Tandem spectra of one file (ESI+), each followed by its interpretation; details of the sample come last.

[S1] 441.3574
strong (>30%): 377.3420 [C25H45O2+] 387.3253 [C26H43O2+] 405.3353 [C26H45O3+] 97.1009 [C7H13+] 83.0862 [C6H11+] 95.0856 [C7H11+]
medium (5-30%): 359.3316 [C25H43O+] 107.0851 [C8H11+] 341.3181 109.1018 [C8H13+] 323.2621 69.0692 [C5H9+] 71.0867 121.1006 [C9H13+]
Result: Ion C26H49O5+, likely [M+H]+ of C26H48O5; structure open. Class: Fatty Acyls. Confidence 0.90.

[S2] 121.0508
strong (>30%): 121.0506 [C5H5N4+ (precursor)] 94.0401 [C4H4N3+]
medium (5-30%): 67.0292 [C3H3N2+]
weak (<5%): 77.0391 52.0186 [C3H2N+]
Result: Likely Purine, c1ncc2nc[nH]c2n1 (C5H4N4, [M+H]+). Confidence 0.85.
Chance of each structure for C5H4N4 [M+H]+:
  Purine, c1ncc2nc[nH]c2n1 (0.85)
  other (0.15)

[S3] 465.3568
strong (>30%): 233.2265 [C17H29+] 429.3376 411.3251 [C28H43O2+] 401.3459 71.0858 [C5H11+] 155.1069 [C9H15O2+] 93.0688 [C7H9+] 109.1002 [C8H13+] 293.2459 81.0712 83.0853 [C6H11+] 387.3247 [C26H43O2+] 163.1476 [C12H19+] 195.1363
Result: Tentative composition C28H49O5+. Confidence 0.89.

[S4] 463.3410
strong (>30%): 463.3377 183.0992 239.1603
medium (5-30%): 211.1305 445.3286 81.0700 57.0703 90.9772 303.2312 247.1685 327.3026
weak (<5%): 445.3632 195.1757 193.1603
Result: Fragments with one fitting formula: 81.0700 C6H9+, 57.0703 C4H9+.

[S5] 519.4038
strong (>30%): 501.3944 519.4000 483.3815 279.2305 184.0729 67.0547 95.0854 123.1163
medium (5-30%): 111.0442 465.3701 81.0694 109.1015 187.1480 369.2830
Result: Mass differences fit 2 H2O to 483.3815. Fragments with one fitting formula: 123.1163 C9H15+, 111.0442 C6H7O2+, 109.1015 C8H13+, 95.0854 C7H11+, 81.0694 C6H9+, 67.0547 C5H7+.

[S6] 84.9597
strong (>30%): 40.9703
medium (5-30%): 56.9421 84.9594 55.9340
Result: Likely inorganic or metal-containing ion. Confidence 0.80.

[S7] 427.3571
strong (>30%): 165.0910 [C10H13O2+] 69.0701 [C5H9+]
medium (5-30%): 205.1228 [C13H17O2+] 83.0859 [C6H11+] 427.3570 [C29H47O2+ (precursor)] 57.0704 [C4H9+] 191.1061 [C12H15O2+] 111.1180 203.1059 [C13H15O2+] 149.0967 [C10H13O+] 177.0914 [C11H13O2+] 95.0854 [C7H11+] 97.1016 [C7H13+]
weak (<5%): 81.0709
Result: Ion C29H47O2+, likely [M+H]+ of C29H46O2; structure open. Confidence 0.83.
Chance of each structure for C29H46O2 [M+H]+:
  CC(C)=CCCC(C)=CCCC(C)CCCC1(C)CCc2c(C)c(O)c(C)c(C)c2O1 (0.49)
  other (0.51)

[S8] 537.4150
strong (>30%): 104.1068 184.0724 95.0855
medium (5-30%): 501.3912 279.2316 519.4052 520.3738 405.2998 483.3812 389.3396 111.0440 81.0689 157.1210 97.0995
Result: Mass differences fit H2O to 519.4052. Fragments with one fitting formula: 111.0440 C6H7O2+, 104.1068 C5H14NO+, 95.0855 C7H11+.

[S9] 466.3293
strong (>30%): 44.0500 [C2H6N+] 294.3158 [C20H40N+] 312.3259 [C20H42NO+] 466.3289 [C23H49NO6P+ (precursor)] 448.3181 [C23H47NO5P+]
medium (5-30%): 392.2922 [C20H43NO4P+] 295.3188 155.0106 [C3H8O5P+]
weak (<5%): 313.3281
Result: Likely the lipid LPE O-18:1 (C23H48NO6P, [M+H]+). Confidence 0.84.

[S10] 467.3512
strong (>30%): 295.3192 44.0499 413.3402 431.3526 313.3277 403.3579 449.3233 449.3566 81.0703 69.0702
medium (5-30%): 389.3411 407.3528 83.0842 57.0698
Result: Fragments with one fitting formula: 81.0703 C6H9+, 69.0702 C5H9+, 57.0698 C4H9+, 44.0499 C2H6N+.

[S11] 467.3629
strong (>30%): 413.3421 [C28H45O2+] 403.3559 431.3526 83.0857 [C6H11+] 44.0500 [C2H6N+] 295.3185 95.0850 [C7H11+] 81.0694 [C6H9+] 169.1203 109.1006 [C8H13+] 57.0700 [C4H9+] 333.2762 125.0951 [C8H13O+] 67.0545 [C5H7+]
Result: Tentative composition C30H47N2O2+. Confidence 0.52.

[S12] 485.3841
strong (>30%): 169.1213 [C10H17O2+] 263.2357 [C18H31O+] 109.1011 [C8H13+] 83.0854 [C6H11+] 245.2265 [C18H29+] 81.0696 [C6H9+] 97.1007 [C7H13+] 133.1002 [C10H13+] 281.2472 [C18H33O2+] 57.0702 [C4H9+] 69.0698 [C5H9+] 123.1164 [C9H15+] 100.1119
medium (5-30%): 151.1106 [C10H15O+]
Result: Tentative composition C28H53O6+. This ion alone may not settle the call. Confidence 0.79.

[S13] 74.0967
strong (>30%): 46.0656 [C2H8N+] 44.0501 [C2H6N+]
medium (5-30%): 74.0970 [C4H12N+ (precursor)]
Result: Composition C4H12N+; not identified further. This scan alone may not settle the call. Confidence 0.98.

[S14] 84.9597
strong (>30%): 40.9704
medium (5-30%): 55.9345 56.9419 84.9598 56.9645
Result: Likely inorganic or metal-containing ion. Confidence 0.80.

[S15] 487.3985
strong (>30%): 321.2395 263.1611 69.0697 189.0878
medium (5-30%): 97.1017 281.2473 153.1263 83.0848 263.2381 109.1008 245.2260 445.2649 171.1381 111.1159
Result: Composition C28H55O6+; not identified further. This scan alone may not settle the call.

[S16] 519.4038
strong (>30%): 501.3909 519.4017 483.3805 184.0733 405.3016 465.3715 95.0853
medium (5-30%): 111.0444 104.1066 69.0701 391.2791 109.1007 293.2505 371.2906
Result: Mass differences fit 3 H2O to 465.3715. Fragments with one fitting formula: 111.0444 C6H7O2+, 109.1007 C8H13+, 104.1066 C5H14NO+, 95.0853 C7H11+, 69.0701 C5H9+.

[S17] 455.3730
strong (>30%): 377.3414 [C25H45O2+] 401.3399 [C27H45O2+] 395.3512 [C25H47O3+] 263.2359 [C18H31O+]
medium (5-30%): 97.1010 [C7H13+] 57.0703 [C4H9+] 81.0702 [C6H9+] 419.3517 [C27H47O3+] 83.0857 [C6H11+] 245.2253 [C18H29+] 71.0857 [C5H11+] 111.1167 [C8H15+] 279.2663 95.0856 [C7H11+]
Result: Ion C27H51O5+, likely [M+H]+ of C27H50O5; structure open. Confidence 0.71.

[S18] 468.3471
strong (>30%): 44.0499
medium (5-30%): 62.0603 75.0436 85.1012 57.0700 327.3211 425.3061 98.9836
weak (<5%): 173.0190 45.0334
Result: Formula candidates: C30H46NO3+ (67% of fragment height). Under C30H46NO3+: fragments: 425.3061 C28H41O3+, 85.1012 C6H13+, 75.0436 C3H7O2+, 62.0603 C2H8NO+, 57.0700 C4H9+, 45.0334 C2H5O+, 44.0499 C2H6N+.

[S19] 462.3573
strong (>30%): 223.1699 [C14H23O2+] 239.1614 221.1533 [C14H21O2+] 161.1325 [C12H17+] 205.1579 [C14H21O+] 163.1480 [C12H19+] 187.1476 [C14H19+] 409.3090 [C28H41O2+] 93.0704 [C7H9+] 203.1428 [C14H19O+] 109.1009 [C8H13+] 149.0973 167.1060 [C10H15O2+]
medium (5-30%): 135.0799 [C9H11O+]
Result: Tentative composition C28H48NO4+. Confidence 0.88.

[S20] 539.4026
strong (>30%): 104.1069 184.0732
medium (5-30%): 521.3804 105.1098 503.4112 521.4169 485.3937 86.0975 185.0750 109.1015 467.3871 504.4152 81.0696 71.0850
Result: Fragments with one fitting formula: 109.1015 C8H13+, 104.1069 C5H14NO+, 81.0696 C6H9+, 71.0850 C5H11+.

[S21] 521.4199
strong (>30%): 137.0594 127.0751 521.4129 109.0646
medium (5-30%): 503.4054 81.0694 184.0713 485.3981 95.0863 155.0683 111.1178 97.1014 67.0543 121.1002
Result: Mass differences fit 2 H2O to 485.3981. Formula candidates: C32H57O5+ (58% of fragment height). The first would be C32H56O5 as [M+H]+. Under C32H57O5+: fragment formulas: 485.3981 C32H53O3+, 137.0594 C8H9O2+, 127.0751 C7H11O2+, 121.1002 C9H13+, 109.0646 C7H9O+, 97.1014 C7H13+, 95.0863 C7H11+, 81.0694 C6H9+, 67.0543 C5H7+.

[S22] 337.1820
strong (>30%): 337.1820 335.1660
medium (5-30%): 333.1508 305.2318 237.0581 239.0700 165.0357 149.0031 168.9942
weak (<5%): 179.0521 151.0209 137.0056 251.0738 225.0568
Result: Probably not a sample metabolite as such: iron adduct ion, FeC18H33O2+. Confidence 0.80.

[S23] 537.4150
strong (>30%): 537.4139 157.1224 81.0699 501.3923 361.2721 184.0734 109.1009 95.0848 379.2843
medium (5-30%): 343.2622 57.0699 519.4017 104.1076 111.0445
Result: Fragments with one fitting formula: 157.1224 C9H17O2+, 109.1009 C8H13+, 81.0699 C6H9+, 57.0699 C4H9+.

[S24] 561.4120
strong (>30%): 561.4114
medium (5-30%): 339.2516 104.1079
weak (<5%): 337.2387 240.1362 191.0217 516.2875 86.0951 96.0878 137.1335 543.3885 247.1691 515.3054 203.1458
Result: Not annotated.

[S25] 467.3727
strong (>30%): 389.3403 [C26H45O2+] 413.3402 [C28H45O2+] 431.3532 403.3561 [C27H47O2+] 97.1011 [C7H13+]
medium (5-30%): 95.0855 [C7H11+] 109.1013 [C8H13+] 81.0701 [C6H9+] 83.0853 [C6H11+] 279.2294 71.0855 [C5H11+] 244.1447 [C16H20O2+•] 55.0535 [C4H7+] 467.3698 [C28H51O5+ (precursor)]
Result: Tentative composition C28H51O5+. Confidence 0.88.

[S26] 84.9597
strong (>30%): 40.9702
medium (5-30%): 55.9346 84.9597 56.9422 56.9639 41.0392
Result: Likely inorganic or metal-containing ion. Confidence 0.80.

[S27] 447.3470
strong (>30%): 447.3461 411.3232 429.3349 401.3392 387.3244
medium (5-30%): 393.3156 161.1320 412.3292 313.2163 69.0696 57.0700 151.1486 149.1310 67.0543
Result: Composition C28H47O4+; not identified further.

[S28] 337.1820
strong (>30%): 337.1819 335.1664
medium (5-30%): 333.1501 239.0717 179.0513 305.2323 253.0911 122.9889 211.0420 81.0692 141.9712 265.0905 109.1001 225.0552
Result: Probably not a sample metabolite as such: iron adduct ion, FeC18H33O2+. Confidence 0.80.

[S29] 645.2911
strong (>30%): 581.2388 [C33H33N4O6+] 494.2280 [C27H32N3O6+] 295.1078 [C17H15N2O3+]
medium (5-30%): 462.2017 [C26H28N3O5+] 613.2660 [C34H37N4O7+] 582.2429 495.2321 210.1127 [C11H16NO3+]
weak (<5%): 537.2492 492.2138
Result: Tentative composition C35H41N4O8+. Confidence 0.62.

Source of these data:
Organism or sample type: Homo sapiens
MS platform: 6545 Q-TOF LC/MS
Study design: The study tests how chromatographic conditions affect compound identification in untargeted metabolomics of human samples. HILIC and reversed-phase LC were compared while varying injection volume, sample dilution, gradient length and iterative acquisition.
Dose: 05 uL injection
Title: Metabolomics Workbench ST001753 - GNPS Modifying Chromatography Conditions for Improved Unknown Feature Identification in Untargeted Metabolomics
